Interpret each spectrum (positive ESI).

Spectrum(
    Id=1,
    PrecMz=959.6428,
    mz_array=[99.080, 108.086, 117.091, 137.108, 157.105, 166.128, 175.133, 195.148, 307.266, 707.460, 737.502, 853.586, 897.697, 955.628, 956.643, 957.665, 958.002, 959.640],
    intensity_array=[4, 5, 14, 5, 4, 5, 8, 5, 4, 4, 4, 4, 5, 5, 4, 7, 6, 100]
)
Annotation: Small ions: 117.091 C6H13O2+, 99.080 C6H11O+. Retention 683 s.

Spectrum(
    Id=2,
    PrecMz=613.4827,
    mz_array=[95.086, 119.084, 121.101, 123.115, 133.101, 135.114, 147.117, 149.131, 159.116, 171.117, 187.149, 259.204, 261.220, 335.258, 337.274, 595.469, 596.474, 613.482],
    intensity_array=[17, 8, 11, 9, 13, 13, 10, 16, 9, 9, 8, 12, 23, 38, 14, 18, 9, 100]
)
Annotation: Tentative composition C39H65O5+. This spectrum alone may not be enough to confirm it. Retention 609 s.

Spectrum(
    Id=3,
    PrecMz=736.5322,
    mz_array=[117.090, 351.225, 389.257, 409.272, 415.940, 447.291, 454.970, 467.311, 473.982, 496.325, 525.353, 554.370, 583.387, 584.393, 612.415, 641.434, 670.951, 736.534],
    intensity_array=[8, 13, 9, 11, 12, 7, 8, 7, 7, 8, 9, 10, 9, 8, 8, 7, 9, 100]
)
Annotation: The ion is C40H75NNaO9+. This ion alone may not settle the call. Retention 599 s.

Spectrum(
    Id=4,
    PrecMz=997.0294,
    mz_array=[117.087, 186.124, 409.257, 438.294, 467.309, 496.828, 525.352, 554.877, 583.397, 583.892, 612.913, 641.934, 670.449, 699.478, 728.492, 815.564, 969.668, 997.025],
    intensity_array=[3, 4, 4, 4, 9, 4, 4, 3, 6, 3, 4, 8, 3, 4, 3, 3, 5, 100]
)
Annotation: Not annotated. Retention 765 s.

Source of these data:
Source given for the study: food fermentation metagenome
MS platform: maXis
Study design: Untargeted metabolomics survey of fermented liquids, beverages and infant formulas from the Global FoodOmics project, extracted with ethanol. The runs cover many different food types with no treatment design; blanks and standard mixes are included.
Preparation in this study: Standard ethanol extraction; C18 reversed-phase UHPLC, Bruker maXis Impact QTOF, positive polarity LC-MS/MS.
Sample metadata: extract: ethanol; food category: Fruit_or_vegetable_smoothie_mixtures_probiotic; material: probiotic super smoothie; method: C18 RP-UHPLC, positive polarity, maXis Impact
Title: GFOP - Food - Plate18 fermentedLQ
